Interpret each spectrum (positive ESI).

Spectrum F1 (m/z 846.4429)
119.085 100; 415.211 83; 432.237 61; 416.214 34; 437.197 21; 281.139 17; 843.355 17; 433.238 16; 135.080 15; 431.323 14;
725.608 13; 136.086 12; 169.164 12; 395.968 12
Best ion formula, uncertain: C48H64NO12+. This ion alone may not settle the call. It comes off at 310 s.
Annotated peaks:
- 119.085 = C9H11+
- 135.080 = C9H11O+
- 281.139 = C15H21O5+
- 415.211 = C24H31O6+
- 432.237 = C24H34NO6+
- 437.197 = C26H29O6+

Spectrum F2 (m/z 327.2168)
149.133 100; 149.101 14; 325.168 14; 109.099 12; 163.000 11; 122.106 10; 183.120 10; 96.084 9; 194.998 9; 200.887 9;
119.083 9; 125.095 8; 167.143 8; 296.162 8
Best ion formula, uncertain: C18H31O5+. It comes off at 311 s.
Annotated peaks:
- 125.095 = C8H13O+
- 149.133 = C11H17+
- 167.143 = C11H19O+

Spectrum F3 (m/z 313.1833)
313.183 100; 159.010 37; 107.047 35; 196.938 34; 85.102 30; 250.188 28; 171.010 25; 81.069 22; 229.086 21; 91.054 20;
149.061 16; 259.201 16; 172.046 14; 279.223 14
Best ion formula, uncertain: C17H29O3S+. This scan alone may not settle the call. It comes off at 311 s.

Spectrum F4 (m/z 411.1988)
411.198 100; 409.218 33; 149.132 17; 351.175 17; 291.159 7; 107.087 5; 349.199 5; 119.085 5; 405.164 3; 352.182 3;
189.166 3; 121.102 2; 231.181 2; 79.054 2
Best ion formula, uncertain: C19H32NaO8+. This scan alone may not settle the call. It comes off at 311 s.
Annotated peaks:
- 79.054 = C6H7+
- 119.085 = C9H11+
- 149.132 = C11H17+
- 291.159 = C17H23O4+
- 349.199 = C18H30NaO5+ (loss of CH2O3)
- 351.175 = C17H28NaO6+ (loss of C2H4O2)
- 411.198 = precursor

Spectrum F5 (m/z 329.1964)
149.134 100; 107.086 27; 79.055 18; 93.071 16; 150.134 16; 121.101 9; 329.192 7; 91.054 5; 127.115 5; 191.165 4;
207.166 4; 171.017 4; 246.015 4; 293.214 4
Ion formula C17H29O6+; adduct and structure open. This scan alone may not settle the call. It comes off at 312 s.

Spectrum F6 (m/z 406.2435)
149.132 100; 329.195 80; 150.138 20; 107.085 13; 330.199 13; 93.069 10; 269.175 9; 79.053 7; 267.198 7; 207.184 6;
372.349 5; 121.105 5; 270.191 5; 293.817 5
Best ion formula, uncertain: C19H36NO8+. This scan alone may not settle the call. It comes off at 313 s.
Annotated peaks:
- 93.069 = C7H9+
- 107.085 = C8H11+
- 149.132 = C11H17+
- 269.175 = C15H25O4+
- 329.195 = C17H29O6+ (loss of C2H7NO2)

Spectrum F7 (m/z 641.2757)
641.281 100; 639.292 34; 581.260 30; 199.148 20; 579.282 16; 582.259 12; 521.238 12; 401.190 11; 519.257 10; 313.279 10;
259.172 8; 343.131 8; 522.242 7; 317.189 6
Not annotated. It comes off at 314 s.

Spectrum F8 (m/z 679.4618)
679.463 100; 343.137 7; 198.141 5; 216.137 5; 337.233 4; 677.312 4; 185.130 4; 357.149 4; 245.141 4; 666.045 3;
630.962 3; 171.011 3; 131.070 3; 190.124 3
Best ion formula, uncertain: C33H68NaO12+. This ion alone may not settle the call. It comes off at 315 s.

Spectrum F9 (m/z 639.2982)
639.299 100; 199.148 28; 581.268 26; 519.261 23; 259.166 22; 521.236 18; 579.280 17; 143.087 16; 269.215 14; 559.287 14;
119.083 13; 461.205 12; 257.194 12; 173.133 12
Best ion formula, uncertain: C30H48NaO13+. This scan alone may not settle the call. It comes off at 318 s.

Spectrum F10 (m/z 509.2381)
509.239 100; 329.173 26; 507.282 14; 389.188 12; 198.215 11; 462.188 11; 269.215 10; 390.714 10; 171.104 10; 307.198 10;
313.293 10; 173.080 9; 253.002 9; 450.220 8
Mass differences fit C6H12O6 to 329.173. It comes off at 319 s.

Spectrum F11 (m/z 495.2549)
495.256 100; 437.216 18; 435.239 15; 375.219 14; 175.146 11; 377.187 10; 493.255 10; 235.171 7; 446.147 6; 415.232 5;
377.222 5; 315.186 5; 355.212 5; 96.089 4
No confident match or formula. It comes off at 319 s.

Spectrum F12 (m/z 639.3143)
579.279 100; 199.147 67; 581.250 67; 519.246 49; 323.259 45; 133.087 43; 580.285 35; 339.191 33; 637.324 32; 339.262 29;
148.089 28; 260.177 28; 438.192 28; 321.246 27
Unknown. It comes off at 320 s.

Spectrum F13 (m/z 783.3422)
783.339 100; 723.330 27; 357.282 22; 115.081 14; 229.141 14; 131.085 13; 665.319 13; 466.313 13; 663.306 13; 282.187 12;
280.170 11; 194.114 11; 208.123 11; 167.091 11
Best ion formula, uncertain: C36H56NaO17+. This scan alone may not settle the call. It comes off at 321 s.

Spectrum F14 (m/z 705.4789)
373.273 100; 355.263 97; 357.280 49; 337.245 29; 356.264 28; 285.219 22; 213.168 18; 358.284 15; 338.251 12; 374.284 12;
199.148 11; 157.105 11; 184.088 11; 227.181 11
Unassigned. It comes off at 322 s.

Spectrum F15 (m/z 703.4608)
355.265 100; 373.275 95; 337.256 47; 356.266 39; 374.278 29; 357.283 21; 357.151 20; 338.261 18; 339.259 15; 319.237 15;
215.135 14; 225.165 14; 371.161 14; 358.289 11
Unknown. It comes off at 323 s.

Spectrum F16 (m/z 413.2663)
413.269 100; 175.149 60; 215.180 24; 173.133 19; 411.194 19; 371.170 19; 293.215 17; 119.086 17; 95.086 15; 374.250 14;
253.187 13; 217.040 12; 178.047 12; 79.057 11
Low-mass fragments fit 173.133 C13H17+, 119.086 C9H11+, 95.086 C7H11+. It comes off at 323 s.

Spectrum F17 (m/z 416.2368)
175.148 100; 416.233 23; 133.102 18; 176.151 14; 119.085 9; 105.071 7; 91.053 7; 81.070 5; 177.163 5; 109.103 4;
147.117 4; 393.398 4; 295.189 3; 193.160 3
Tentatively Cc1cc(C(C)(C)C)cc(C)c1CN1CCN(c2ccc(S(N)(=O)=O)cc2)CC1 (C23H33N3O2S, [M+H]+). It comes off at 325 s.
Ranked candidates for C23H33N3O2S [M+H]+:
- Cc1cc(C(C)(C)C)cc(C)c1CN1CCN(c2ccc(S(N)(=O)=O)cc2)CC1, p=0.51
- not listed, p=0.49
Annotated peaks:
- 81.070 = C6H9+
- 91.053 = C7H7+
- 119.085 = C9H11+
- 175.148 = C13H19+
- 177.163 = C13H21+
- 416.233 = precursor

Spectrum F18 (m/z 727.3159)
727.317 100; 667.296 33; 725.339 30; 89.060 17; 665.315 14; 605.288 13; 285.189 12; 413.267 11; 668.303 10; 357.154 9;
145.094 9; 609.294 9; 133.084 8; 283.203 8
Mass differences fit C2H4O2 to 667.296. Low-mass fragments fit 89.060 C4H9O2+. Often a marker: 89.060 (polyethylene glycol unit); isomers are possible. It comes off at 325 s.

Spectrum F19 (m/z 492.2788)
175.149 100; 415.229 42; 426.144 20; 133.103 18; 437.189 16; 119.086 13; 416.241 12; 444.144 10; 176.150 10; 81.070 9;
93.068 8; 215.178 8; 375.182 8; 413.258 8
Ion formula C23H42NO10+; adduct and structure open. This scan alone may not settle the call. It comes off at 326 s.

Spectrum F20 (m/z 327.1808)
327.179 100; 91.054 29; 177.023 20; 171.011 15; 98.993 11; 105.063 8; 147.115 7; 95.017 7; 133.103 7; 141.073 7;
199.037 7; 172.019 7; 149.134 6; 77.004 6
Low-mass fragments fit 91.054 C7H7+. Often a marker: 91.054 (benzyl or tropylium); isomers are possible. It comes off at 326 s.

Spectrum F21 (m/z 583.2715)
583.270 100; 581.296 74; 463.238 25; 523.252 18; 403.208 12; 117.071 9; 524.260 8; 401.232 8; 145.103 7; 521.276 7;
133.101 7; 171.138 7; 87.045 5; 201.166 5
Best ion formula, uncertain: C27H44NaO12+. This scan alone may not settle the call. It comes off at 327 s.

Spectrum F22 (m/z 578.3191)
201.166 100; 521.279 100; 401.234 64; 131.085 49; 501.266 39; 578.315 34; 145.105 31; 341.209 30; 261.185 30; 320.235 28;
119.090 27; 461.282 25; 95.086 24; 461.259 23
Best ion formula, uncertain: C27H48NO12+. This scan alone may not settle the call. It comes off at 328 s.

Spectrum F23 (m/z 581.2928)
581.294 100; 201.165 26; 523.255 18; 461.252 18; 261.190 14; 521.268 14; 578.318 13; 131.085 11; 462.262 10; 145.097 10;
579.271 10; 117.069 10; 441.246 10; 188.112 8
Best ion formula, uncertain: C30H45O11+. This scan alone may not settle the call. It comes off at 330 s.

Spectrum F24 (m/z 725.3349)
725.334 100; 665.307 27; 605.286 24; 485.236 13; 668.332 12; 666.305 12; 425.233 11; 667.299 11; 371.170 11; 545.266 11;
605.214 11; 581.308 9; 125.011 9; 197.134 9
Best ion formula, uncertain: C34H54NaO15+. This scan alone may not settle the call. It comes off at 330 s.

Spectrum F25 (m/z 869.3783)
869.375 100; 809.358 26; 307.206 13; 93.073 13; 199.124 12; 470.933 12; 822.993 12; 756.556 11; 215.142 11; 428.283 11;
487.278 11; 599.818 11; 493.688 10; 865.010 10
Best ion formula, uncertain: C40H62NaO19+. This scan alone may not settle the call. It comes off at 330 s.

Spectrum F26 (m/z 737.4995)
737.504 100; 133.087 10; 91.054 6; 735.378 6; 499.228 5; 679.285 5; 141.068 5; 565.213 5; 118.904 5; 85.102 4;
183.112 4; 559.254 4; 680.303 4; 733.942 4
Best ion formula, uncertain: C36H74NaO13+. This ion alone may not settle the call. It comes off at 332 s.

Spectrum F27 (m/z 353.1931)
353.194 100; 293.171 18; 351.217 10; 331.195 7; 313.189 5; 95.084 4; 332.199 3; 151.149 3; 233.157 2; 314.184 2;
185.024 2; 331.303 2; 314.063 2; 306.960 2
Best ion formula, uncertain: C17H30NaO6+. It comes off at 332 s.

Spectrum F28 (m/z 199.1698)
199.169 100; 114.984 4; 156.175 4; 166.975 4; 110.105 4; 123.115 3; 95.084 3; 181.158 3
C12H23O2+; most likely C12H22O2 as [M+H]+. No structure assigned. It comes off at 333 s.

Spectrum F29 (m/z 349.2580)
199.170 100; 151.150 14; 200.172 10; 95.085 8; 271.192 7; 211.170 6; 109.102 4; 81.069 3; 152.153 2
Tentative formulas, best first: C18H37O6+ 0.54. Top candidate: [M+H]+ of C18H36O6. Under C18H37O6+: fragments: 271.192 C15H27O4+, 199.170 C12H23O2+, 95.085 C7H11+. It comes off at 333 s.

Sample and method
Organism: Homo sapiens
MS platform: maXis
Study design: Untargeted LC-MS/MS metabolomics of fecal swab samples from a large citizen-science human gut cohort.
Clinical group: unhealthy (not otherwise specified)
Material: feces
Extract: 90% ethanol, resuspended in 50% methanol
Data set: AmericanGut3K dataset
Accession: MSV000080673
